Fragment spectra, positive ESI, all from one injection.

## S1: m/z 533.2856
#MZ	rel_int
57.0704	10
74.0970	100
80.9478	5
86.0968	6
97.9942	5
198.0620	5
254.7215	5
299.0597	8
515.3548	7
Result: By mass alone: 86.0968 C5H12N+, 74.0970 C4H12N+, 57.0704 C4H9+. Formula candidates: C28H41N2O8+ (60% of fragment height). Retention 9.4 min.

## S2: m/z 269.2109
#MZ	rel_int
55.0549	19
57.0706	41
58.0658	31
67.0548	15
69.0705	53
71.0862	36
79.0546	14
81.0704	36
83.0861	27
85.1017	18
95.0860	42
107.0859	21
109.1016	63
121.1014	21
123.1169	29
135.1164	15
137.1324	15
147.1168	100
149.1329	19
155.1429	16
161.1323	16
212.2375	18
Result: By mass alone: 149.1329 C11H17+, 123.1169 C9H15+, 121.1014 C9H13+, 109.1016 C8H13+, 107.0859 C8H11+, 95.0860 C7H11+, 85.1017 C6H13+, 83.0861 C6H11+, 81.0704 C6H9+, 79.0546 C6H7+, 71.0862 C5H11+, 69.0705 C5H9+, 67.0548 C5H7+. Retention 9.3 min.

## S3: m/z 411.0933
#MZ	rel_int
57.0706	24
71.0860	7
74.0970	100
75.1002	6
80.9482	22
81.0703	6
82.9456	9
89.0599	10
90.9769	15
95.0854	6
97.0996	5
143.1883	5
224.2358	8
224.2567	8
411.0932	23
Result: By mass alone: 95.0854 C7H11+, 89.0599 C4H9O2+, 81.0703 C6H9+, 74.0970 C4H12N+, 71.0860 C5H11+. Formula candidates: C19H15N4O7+ (41% of fragment height). Retention 9.4 min.

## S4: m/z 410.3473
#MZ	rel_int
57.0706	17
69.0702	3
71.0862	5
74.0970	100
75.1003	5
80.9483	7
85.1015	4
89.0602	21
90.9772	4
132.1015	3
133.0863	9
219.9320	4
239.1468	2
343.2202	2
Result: By mass alone: 133.0863 C6H13O3+, 89.0602 C4H9O2+, 74.0970 C4H12N+. Retention 9.4 min.

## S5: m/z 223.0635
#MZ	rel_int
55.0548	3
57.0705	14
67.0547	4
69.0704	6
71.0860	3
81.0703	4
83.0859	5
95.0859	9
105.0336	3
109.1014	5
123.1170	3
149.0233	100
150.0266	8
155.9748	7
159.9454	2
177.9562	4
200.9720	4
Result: By mass alone: 95.0859 C7H11+, 69.0704 C5H9+. Retention 9.4 min.

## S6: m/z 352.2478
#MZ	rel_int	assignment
55.0548	5	C4H7+
57.0705	24	C4H9+
67.0547	9	C5H7+
69.0704	11	C5H9+
71.0863	10	C5H11+
73.0473	19
74.0970	100
75.1004	5
80.9483	16
81.0703	13	C6H9+
82.9452	6
83.0858	8	C6H11+
90.9769	21
91.0579	19
95.0858	13	C7H11+
97.1013	6	C7H13+
109.1011	7	C8H13+
158.9633	5
241.0673	9
285.0093	12
297.1283	8
298.1363	7
Result: The ion is C20H34NO4+. This scan alone may not settle the call. Retention 9.5 min.

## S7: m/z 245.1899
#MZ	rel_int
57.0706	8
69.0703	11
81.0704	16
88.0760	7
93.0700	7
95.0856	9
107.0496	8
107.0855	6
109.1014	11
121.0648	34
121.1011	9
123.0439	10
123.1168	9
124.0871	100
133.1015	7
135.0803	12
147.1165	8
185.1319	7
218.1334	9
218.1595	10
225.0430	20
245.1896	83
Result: Tentative composition C17H25O+. Retention 9.4 min.

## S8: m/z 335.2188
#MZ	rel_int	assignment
55.0547	12	C4H7+
57.0705	21	C4H9+
59.0496	11	C3H7O+
62.9822	15
67.0548	12	C5H7+
69.0703	22	C5H9+
71.0859	14	C5H11+
74.0967	22
75.0444	7	C3H7O2+
80.9486	9
81.0703	25	C6H9+
83.0860	17	C6H11+
95.0859	29	C7H11+
101.0593	10	C5H9O2+
107.0854	10	C8H11+
109.1011	20	C8H13+
119.0851	9	C9H11+
121.1009	7	C9H13+
123.1162	10	C9H15+
218.9731	10
218.9998	21
335.2187	100	C18H32NaO4+ precursor
Result: Likely formula C18H32O4 ([M+Na]+, ion C18H32NaO4+). This scan alone may not settle the call. Retention 9.4 min.

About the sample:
Source given for the study: environmental samples
Acquired on: Q Exactive HF
Study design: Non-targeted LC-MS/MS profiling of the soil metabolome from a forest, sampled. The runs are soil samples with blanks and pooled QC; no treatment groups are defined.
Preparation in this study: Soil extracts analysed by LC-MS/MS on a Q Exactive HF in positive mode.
Method: positive mode LC-MS/MS, Q Exactive HF
Material: forest soil
Setting: forest
Study: Tuebingen Forest Soil Meta-Metabolome
